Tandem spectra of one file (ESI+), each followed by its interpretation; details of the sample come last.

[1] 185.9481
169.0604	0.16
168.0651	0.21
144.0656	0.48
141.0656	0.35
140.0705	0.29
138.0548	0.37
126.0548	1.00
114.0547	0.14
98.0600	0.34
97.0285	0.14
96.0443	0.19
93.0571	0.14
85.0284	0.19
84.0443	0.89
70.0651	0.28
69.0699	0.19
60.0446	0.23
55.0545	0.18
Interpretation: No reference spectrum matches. Formula: undetermined. Retention time: 0.1 min.

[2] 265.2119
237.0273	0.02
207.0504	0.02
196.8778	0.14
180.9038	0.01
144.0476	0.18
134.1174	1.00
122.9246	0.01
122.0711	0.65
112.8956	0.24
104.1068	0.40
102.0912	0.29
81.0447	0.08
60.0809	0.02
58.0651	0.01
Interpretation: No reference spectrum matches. Formula: undetermined. Fragments with one fitting formula: 134.1174 C6H16NO2+, 122.0711 C6H8N3+, 104.1068 C5H14NO+, 102.0912 C5H12NO+. Commonly read as 104.1068 (choline), though other structures fit. Retention time: 0.3 min.

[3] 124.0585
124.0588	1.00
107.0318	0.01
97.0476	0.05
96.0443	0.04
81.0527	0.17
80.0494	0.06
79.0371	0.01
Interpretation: Best ion formula, uncertain: C6H7N2O+. The selected precursor is its M+1 isotope peak. Retention time: 0.4 min.

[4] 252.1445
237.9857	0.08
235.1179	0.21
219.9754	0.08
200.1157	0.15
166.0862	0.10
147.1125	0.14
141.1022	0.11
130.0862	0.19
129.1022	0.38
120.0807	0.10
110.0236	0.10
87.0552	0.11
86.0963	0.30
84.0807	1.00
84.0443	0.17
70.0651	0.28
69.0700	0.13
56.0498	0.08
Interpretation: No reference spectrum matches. Ranked ion formulas (unconfirmed): C11H18N5O2+ 0.45. Mass differences fit NH3 to 235.1179. Fragments with one fitting formula: 147.1125 C6H15N2O2+, 141.1022 C7H13N2O+, 130.0862 C6H12NO2+, 129.1022 C6H13N2O+, 87.0552 C3H7N2O+, 86.0963 C5H12N+, 84.0807 C5H10N+, 70.0651 C4H8N+, 69.0700 C5H9+, 56.0498 C3H6N+. Commonly read as 86.0963 (leucine or isoleucine immonium), 84.0807 (lysine or pipecolate immonium), 70.0651 (proline immonium), though other structures fit. Retention time: 0.5 min.

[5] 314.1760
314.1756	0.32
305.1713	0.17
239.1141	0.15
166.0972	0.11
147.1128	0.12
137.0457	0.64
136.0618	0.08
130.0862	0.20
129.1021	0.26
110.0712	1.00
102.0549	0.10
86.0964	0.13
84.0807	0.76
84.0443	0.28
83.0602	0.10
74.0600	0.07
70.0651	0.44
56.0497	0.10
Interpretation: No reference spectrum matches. Formula: undetermined. Fragments with one fitting formula: 147.1128 C6H15N2O2+, 137.0457 C5H5N4O+, 136.0618 C5H6N5+, 130.0862 C6H12NO2+, 129.1021 C6H13N2O+, 110.0712 C5H8N3+, 102.0549 C4H8NO2+, 86.0964 C5H12N+, 84.0807 C5H10N+, 84.0443 C4H6NO+, 83.0602 C4H7N2+, 74.0600 C3H8NO+, 70.0651 C4H8N+, 56.0497 C3H6N+. Commonly read as 110.0712 (histidine immonium), 84.0807 (lysine or pipecolate immonium), 84.0443 (glutamate or glutamine fragment), though other structures fit. Retention time: 0.6 min.

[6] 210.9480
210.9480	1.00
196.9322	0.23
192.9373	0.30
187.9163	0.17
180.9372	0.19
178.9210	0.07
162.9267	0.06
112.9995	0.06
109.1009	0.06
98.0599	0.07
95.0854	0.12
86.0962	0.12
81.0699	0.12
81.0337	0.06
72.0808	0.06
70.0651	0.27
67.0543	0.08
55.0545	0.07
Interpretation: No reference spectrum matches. Formula: undetermined. Mass differences fit H2O to 192.9373, CH2O to 180.9372, CH4O to 178.9210. Retention time: 1.0 min.

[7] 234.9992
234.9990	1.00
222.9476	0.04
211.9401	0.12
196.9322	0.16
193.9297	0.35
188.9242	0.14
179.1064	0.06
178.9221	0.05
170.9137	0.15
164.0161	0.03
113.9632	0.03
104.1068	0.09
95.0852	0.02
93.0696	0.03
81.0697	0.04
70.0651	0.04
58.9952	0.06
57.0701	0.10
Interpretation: Ion C10H7N2OS2+, likely [M+H]+ of C10H6N2OS2; structure open. Retention time: 1.1 min.

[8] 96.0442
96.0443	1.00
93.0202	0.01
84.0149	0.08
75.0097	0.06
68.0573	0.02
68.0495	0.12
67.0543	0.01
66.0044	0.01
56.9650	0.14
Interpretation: The ion is C5H6NO+. May be an in-source fragment. Retention time: 1.3 min.

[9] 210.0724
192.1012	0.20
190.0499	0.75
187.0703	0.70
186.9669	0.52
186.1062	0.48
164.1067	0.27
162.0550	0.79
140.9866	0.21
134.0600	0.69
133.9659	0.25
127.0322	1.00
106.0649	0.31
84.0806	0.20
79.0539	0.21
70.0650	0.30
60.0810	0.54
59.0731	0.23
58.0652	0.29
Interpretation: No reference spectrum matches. Formula: undetermined. Fragments with one fitting formula: 84.0806 C5H10N+, 79.0539 C6H7+, 70.0650 C4H8N+, 60.0810 C3H10N+, 58.0652 C3H8N+. Commonly read as 84.0806 (lysine or pipecolate immonium), 70.0650 (proline immonium), though other structures fit. Retention time: 1.4 min.

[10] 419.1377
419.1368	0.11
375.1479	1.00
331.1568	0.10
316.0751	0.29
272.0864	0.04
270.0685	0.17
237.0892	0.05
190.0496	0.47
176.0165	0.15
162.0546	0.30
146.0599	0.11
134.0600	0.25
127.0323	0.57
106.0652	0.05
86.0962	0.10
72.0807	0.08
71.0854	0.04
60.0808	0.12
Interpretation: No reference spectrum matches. Ranked ion formulas (unconfirmed): C19H23N4O5S+ 0.78. The first would be C19H22N4O5S as [M+H]+. Under C19H23N4O5S+: fragments: 375.1479 C18H23N4O3S+, 316.0751 C15H14N3O3S+, 270.0685 C14H12N3OS+, 190.0496 C10H8NO3+, 176.0165 C9H6NOS+, 162.0546 C9H8NO2+, 146.0599 C9H8NO+, 134.0600 C8H8NO+, 127.0323 C5H7N2S+, 106.0652 C7H8N+, 86.0962 C5H12N+, 72.0807 C4H10N+, 60.0808 C3H10N+. Mass differences fit CO2 to 375.1479. Retention time: 1.4 min.

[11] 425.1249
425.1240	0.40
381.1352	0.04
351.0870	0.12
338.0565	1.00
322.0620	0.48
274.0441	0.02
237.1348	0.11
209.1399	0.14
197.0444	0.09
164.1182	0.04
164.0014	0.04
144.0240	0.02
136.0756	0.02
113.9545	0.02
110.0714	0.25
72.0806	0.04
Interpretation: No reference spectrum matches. Ranked ion formulas (unconfirmed): C19H22N4NaO4S+ 0.12. Fragments with one fitting formula: 110.0714 C5H8N3+. Commonly read as 110.0714 (histidine immonium), though other structures fit. Retention time: 1.4 min.

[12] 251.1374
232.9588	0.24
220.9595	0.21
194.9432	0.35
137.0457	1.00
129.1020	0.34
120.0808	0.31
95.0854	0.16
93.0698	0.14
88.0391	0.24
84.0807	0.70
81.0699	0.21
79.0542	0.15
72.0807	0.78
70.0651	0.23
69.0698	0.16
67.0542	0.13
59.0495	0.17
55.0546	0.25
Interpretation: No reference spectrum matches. Formula: undetermined. Fragments with one fitting formula: 129.1020 C6H13N2O+, 120.0808 C8H10N+, 95.0854 C7H11+, 93.0698 C7H9+, 88.0391 C3H6NO2+, 84.0807 C5H10N+, 81.0699 C6H9+, 79.0542 C6H7+, 72.0807 C4H10N+, 70.0651 C4H8N+, 69.0698 C5H9+, 67.0542 C5H7+, 59.0495 C3H7O+, 55.0546 C4H7+. Commonly read as 120.0808 (phenylalanine immonium), 84.0807 (lysine or pipecolate immonium), 70.0651 (proline immonium), though other structures fit. Retention time: 1.5 min.

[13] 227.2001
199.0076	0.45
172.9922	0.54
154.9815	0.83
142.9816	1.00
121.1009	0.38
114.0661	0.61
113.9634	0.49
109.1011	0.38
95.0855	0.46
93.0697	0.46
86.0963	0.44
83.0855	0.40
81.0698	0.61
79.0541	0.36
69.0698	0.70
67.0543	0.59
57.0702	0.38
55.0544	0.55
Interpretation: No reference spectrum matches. Formula: undetermined. Fragments with one fitting formula: 109.1011 C8H13+, 95.0855 C7H11+, 83.0855 C6H11+, 81.0698 C6H9+, 69.0698 C5H9+, 67.0543 C5H7+, 57.0702 C4H9+, 55.0544 C4H7+. Retention time: 1.9 min.

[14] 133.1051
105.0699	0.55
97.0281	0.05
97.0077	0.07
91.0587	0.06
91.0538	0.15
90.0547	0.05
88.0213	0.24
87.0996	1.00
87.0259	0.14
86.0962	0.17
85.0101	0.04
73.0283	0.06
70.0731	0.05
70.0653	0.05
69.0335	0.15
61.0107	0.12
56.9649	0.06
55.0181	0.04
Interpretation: The ion is C6H14NO2+. The selected precursor is its M+1 isotope peak. Retention time: 2.2 min.

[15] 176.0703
176.0701	0.44 <C10H10NO2+ precursor>
158.0598	0.03
158.0026	0.13
153.0134	0.02
148.0755	0.30 <C9H10NO+ loss of CO>
147.0676	0.18 <C9H9NO+•>
146.0599	0.13 <C9H8NO+ loss of CH2O>
135.0028	0.04
134.0599	1.00 <C8H8NO+ loss of C2H2O>
133.0519	0.07
130.0650	0.07 <C9H8N+ indolylmethyl (quinolinium)>
125.0024	0.23
120.0805	0.07 <C8H10N+ loss of C2O2>
106.9918	0.32
106.0651	0.04 <C7H8N+ loss of C3H2O2>
103.0541	0.04
97.0075	0.14
78.9969	0.10
Interpretation: Likely 5-Hydroxyindoleacetaldehyde, O=CCc1c[nH]c2ccc(O)cc12 (C10H9NO2, [M+H]+). Class: Indoles and derivatives. Retention time: 2.3 min.
Ranked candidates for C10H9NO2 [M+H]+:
5-Hydroxyindoleacetaldehyde, O=CCc1c[nH]c2ccc(O)cc12 77%
none of these 23%

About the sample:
Species: Mus musculus
MS platform: Q Exactive
Study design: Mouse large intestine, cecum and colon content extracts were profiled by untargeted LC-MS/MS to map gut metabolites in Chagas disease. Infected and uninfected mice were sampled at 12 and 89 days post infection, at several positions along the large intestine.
Treatment: uninfected control
Method: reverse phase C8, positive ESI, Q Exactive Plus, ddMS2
Time: 89 days post infection
Health: healthy
Setting: 2.5 cm from anus
Material: large intestine tissue
Data set: Mice GIMap Large-Intestine Positive
Repository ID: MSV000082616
